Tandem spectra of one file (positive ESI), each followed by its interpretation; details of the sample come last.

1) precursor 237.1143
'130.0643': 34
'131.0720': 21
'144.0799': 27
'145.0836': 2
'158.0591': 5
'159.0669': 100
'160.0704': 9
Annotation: Mass differences fit C6H6 to 159.0669. Tentative formulas, best first: C14H13N4+ (83% of fragment height). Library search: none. Elutes at 3.2 min.

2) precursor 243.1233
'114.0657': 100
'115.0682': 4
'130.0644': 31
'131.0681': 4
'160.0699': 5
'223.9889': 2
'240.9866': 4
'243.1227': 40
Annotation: Tentative composition C13H15N4O+. Elutes at 4.4 min.
Peaks: 114.0657 C4H8N3O+; 130.0644 C9H8N+; 243.1227 C13H15N4O+ precursor

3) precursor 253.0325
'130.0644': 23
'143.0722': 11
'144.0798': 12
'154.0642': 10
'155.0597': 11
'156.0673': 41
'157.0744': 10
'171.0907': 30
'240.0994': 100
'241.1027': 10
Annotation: Ion C11H14BrN2+, likely [M+H]+ of C11H13BrN2; structure open. Much of the strong signal is not assigned to this ion. Elutes at 5.3 min.

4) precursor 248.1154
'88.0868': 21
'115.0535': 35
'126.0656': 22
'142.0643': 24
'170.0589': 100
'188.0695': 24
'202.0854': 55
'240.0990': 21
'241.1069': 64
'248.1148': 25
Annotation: Reads as metal adduct ion. Elutes at 4.8 min.

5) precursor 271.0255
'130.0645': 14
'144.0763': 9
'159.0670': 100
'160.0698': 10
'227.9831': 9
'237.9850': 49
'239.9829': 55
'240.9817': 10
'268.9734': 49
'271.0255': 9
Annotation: Mass differences fit CH5N to 239.9829. No confident formula. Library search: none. Elutes at 4.2 min.

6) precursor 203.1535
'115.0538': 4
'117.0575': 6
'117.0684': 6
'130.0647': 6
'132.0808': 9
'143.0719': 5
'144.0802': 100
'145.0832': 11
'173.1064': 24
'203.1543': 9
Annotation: Ion C13H19N2+, likely [M+H]+ of C13H18N2; structure open. Elutes at 2.1 min.
Peaks: 130.0647 C9H8N+ (loss of C4H11N); 132.0808 C9H10N+ (loss of C4H9N); 144.0802 C10H10N+ (loss of C3H9N); 173.1064 C11H13N2+ (loss of C2H6); 203.1543 C13H19N2+ precursor

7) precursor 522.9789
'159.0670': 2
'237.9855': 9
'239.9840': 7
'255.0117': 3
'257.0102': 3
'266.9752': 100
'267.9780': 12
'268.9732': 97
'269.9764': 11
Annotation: Reads as inorganic or metal-containing ion. Elutes at 4.1 min.

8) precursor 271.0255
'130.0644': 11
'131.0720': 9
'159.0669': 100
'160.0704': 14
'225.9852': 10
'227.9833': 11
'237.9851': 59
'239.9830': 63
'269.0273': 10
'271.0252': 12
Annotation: Ion C11H14BrN2O+, likely [M+H]+ of C11H13BrN2O; structure open. What was isolated is the M+2 isotope of that ion. Elutes at 4.6 min.

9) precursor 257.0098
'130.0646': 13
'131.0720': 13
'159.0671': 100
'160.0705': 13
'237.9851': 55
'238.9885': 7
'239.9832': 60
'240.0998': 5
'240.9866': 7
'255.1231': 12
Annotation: Mass differences fit NH3 to 239.9832. No confident formula. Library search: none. Elutes at 2.1 min.

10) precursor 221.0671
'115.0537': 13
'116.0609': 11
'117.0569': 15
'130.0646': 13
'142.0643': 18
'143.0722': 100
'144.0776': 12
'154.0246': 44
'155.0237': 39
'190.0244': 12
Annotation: Mass differences fit CH5N to 190.0244. Small ions: 130.0646 C9H8N+, 115.0537 C9H7+. No confident formula. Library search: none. Elutes at 5.5 min.

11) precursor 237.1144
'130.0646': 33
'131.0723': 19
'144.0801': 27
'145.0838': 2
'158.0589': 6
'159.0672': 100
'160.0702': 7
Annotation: Mass differences fit C6H6 to 159.0672. Tentative formulas, best first: C13H18ClN2+ (82% of fragment height); C14H13N4+ (88% of fragment height). The first would be C13H17ClN2 as [M+H]+. If C13H18ClN2+: fragment formulas: 159.0672 C7H12ClN2+, 144.0801 C10H10N+, 130.0646 C9H8N+. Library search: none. Elutes at 2.3 min.

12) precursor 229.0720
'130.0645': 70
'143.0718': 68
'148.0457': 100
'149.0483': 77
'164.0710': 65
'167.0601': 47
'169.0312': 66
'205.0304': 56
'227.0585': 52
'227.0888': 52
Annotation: Mass differences fit C3H2O3 to 143.0718. Small ions: 130.0645 C9H8N+. Commonly read as 130.0645 (indole methylene), though other structures fit. No confident formula. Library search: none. Elutes at 5.5 min.

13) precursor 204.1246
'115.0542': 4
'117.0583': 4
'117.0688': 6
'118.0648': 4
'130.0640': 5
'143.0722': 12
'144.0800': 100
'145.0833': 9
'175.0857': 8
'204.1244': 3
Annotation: Tentative composition C10H14N5+. Elutes at 4.0 min.

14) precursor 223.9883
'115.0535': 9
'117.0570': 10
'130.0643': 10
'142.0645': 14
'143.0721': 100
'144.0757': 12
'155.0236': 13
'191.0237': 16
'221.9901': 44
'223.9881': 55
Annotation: Tentative composition C10H9BrN+. What was isolated is the M+2 isotope of that ion. Elutes at 5.0 min.

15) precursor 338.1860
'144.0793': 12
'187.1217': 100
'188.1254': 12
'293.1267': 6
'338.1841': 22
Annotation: Ion C20H24N3O2+, likely [M+H]+ of C20H23N3O2; structure open. Elutes at 4.0 min.
Peaks: 187.1217 C12H15N2+; 293.1267 C18H17N2O2+ (loss of C2H7N); 338.1841 C20H24N3O2+ precursor

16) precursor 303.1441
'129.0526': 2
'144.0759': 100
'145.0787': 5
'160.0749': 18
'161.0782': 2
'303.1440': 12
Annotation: Small ions: 144.0759 C5H10N3O2+. Tentative formulas, best first: C15H19N4O3+ (90% of fragment height). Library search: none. Elutes at 4.8 min.

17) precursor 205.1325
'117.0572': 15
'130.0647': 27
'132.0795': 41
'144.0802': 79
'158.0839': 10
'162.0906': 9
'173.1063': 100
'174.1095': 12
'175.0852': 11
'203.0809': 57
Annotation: Tentative composition C12H17N2O+. Another ion of the same compound would help confirm this. Elutes at 2.5 min.
Peaks: 117.0572 C8H7N+•; 130.0647 C9H8N+ (loss of C3H9NO); 132.0795 C9H10N+ (loss of C3H7NO); 144.0802 C10H10N+ (loss of C2H7NO); 158.0839 C10H10N2+•; 162.0906 C10H12NO+ (loss of C2H5N); 173.1063 C11H13N2+ (loss of CH4O); 175.0852 C10H11N2O+ (loss of C2H6)

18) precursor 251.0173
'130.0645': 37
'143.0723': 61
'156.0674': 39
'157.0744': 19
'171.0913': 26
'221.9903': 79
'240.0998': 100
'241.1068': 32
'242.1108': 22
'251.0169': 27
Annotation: Ion C11H12BrN2+, likely [M+H]+ of C11H11BrN2; structure open. Class: Indoles and derivatives. Elutes at 5.5 min.
Peaks: 130.0645 C9H8N+; 143.0723 C10H9N+•; 171.0913 C11H11N2+ (loss of HBr); 221.9903 C10H9BrN+ (loss of CH3N); 251.0169 C11H12BrN2+ precursor

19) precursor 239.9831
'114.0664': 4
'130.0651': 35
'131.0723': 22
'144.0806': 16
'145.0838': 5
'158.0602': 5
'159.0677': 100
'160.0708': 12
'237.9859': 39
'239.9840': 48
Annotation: Ion C10H9BrNO+, likely [M+H]+ of C10H8BrNO; structure open. What was isolated is the M+2 isotope of that ion. Elutes at 3.8 min.

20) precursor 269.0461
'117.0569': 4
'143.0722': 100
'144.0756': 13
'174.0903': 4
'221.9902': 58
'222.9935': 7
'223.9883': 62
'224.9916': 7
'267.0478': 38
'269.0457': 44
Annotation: Tentative composition C12H16BrN2+. What was isolated is the M+2 isotope of that ion. Elutes at 5.0 min.

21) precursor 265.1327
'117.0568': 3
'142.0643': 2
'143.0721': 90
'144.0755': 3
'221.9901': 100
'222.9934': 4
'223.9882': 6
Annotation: Tentative composition C17H17N2O+. This scan alone may not settle the call. Much of the strong signal is not assigned to this ion. Elutes at 5.2 min.

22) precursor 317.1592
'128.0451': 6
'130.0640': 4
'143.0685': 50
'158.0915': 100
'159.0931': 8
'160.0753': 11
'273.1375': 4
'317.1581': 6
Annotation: Tentative formulas, best first: C16H21N4O3+ (90% of fragment height). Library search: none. Elutes at 5.2 min.

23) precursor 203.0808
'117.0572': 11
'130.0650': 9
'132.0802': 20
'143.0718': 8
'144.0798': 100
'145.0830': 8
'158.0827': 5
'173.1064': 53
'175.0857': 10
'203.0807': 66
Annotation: Ion C11H11N2O2+, likely [M+H]+ of C11H10N2O2; structure open. Elutes at 2.4 min.
Peaks: 117.0572 C8H7N+•; 130.0650 C9H8N+ (loss of C2H3NO2); 132.0802 C9H10N+ (loss of C2HNO2); 144.0798 C10H10N+ (loss of CHNO2); 175.0857 C10H11N2O+ (loss of CO); 203.0807 C11H11N2O2+ precursor

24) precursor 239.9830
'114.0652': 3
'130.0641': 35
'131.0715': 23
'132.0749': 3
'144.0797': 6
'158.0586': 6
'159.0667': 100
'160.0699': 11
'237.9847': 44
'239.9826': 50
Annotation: Ion C10H9BrNO+, likely [M+H]+ of C10H8BrNO; structure open. Class: Quinolines and derivatives. What was isolated is the M+2 isotope of that ion. Elutes at 3.2 min.

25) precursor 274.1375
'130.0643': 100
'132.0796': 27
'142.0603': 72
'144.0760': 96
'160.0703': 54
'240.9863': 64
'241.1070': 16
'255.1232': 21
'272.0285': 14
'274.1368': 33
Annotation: Tentative formulas, best first: C11H20N3O5+ (65% of fragment height). The first would be C11H19N3O5 as [M+H]+. If C11H20N3O5+: assigned ions: 160.0703 C5H10N3O3+, 144.0760 C5H10N3O2+, 142.0603 C5H8N3O2+, 132.0796 C9H10N+, 130.0643 C9H8N+. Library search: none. Elutes at 4.7 min.

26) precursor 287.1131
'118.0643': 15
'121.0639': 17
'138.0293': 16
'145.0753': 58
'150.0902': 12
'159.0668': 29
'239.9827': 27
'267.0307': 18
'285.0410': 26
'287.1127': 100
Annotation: Tentative composition C14H15N4O3+. Elutes at 4.8 min.
Peaks: 118.0643 C8H8N+; 121.0639 C8H9O+; 138.0293 C5H4N3O2+; 145.0753 C9H9N2+; 150.0902 C9H12NO+; 159.0668 C8H7N4+; 287.1127 C14H15N4O3+ precursor

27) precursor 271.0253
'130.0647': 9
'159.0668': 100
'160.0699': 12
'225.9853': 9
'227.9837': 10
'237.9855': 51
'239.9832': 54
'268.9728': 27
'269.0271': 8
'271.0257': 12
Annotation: Ion C11H14BrN2O+, likely [M+H]+ of C11H13BrN2O; structure open. What was isolated is the M+2 isotope of that ion. Elutes at 2.5 min.

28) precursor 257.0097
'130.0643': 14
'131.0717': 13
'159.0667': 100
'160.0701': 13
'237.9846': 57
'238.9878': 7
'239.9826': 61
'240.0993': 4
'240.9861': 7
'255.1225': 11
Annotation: Ion C10H12BrN2O+, likely [M+H]+ of C10H11BrN2O; structure open. What was isolated is the M+2 isotope of that ion. Elutes at 3.3 min.

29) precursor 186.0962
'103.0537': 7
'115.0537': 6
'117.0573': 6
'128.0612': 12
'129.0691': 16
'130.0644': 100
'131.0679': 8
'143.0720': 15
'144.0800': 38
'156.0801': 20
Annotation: No confident formula. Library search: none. Elutes at 4.7 min.

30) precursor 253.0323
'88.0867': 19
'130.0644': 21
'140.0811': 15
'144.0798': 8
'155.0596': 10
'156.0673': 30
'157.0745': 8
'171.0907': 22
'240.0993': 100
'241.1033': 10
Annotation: Ion C11H14BrN2+, likely [M+H]+ of C11H13BrN2; structure open. Much of the strong signal is not assigned to this ion. Elutes at 4.8 min.

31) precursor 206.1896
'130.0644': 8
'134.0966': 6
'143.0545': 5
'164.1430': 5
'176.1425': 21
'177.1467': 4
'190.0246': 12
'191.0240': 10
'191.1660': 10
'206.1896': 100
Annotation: Ion C14H24N+, likely [M+H]+ of C14H23N; structure open. Elutes at 4.9 min.

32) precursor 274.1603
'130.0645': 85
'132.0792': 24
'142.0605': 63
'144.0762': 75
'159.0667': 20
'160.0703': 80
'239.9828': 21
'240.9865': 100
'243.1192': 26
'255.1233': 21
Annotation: Mass differences fit CH5N to 243.1192. Small ions: 130.0645 C9H8N+. Commonly read as 130.0645 (indole methylene), though other structures fit. No confident formula. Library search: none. Elutes at 4.5 min.

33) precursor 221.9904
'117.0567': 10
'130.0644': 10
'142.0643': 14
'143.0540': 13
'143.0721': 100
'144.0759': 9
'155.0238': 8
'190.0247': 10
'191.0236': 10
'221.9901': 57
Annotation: Tentative composition C10H9BrN+. Another ion of the same compound would help confirm this. Elutes at 5.0 min.
Peaks: 117.0567 C8H7N+•; 130.0644 C9H8N+ (loss of CHBr); 142.0643 C10H8N+ (loss of HBr); 143.0721 C10H9N+•; 221.9901 C10H9BrN+ precursor

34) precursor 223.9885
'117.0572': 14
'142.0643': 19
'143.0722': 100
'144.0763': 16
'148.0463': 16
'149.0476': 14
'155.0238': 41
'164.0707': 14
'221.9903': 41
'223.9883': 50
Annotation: No confident formula. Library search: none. Elutes at 5.5 min.

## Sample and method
Source: Smenospongia (sponge)
Study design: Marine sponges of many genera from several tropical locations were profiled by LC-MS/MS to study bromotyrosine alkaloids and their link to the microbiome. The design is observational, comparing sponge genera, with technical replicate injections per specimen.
Setting: Florida Keys
Method: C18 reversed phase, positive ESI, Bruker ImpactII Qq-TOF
Material: frozen sponge tissue
Extract: dichloromethane-methanol (1:1)
Project: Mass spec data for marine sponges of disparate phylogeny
